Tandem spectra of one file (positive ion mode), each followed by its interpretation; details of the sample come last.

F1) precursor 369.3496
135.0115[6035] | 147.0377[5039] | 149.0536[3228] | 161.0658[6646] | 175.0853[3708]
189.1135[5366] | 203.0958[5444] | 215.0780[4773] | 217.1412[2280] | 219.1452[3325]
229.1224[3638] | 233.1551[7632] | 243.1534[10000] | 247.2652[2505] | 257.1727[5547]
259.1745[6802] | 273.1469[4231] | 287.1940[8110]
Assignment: Composition C27H45+; not identified further. This scan alone may not settle the call. Some main peaks are unassigned, so the spectrum may be mixed. Retention 28.1 min.

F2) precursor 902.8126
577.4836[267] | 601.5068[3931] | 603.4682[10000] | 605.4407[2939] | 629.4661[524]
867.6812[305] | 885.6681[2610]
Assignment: Composition C57H108NO6+; not identified further. This scan alone may not settle the call. Some main peaks are unassigned, so the spectrum may be mixed. Retention 28.1 min.

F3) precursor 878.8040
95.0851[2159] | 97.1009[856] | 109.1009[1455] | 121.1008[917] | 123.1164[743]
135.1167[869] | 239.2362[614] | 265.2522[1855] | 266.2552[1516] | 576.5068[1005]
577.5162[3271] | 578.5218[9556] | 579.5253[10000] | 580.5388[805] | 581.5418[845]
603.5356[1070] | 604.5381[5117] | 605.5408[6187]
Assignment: Tentative composition C55H106NO6+. What was isolated is the M+2 isotope of that ion. Retention 28.1 min.

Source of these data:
Organism or sample type: Homo sapiens
Mass spectrometer: LTQ Velos ETD
Method: LC-MS/MS lipidomics positive mode
Clinical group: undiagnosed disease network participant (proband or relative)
Material: blood plasma
Study: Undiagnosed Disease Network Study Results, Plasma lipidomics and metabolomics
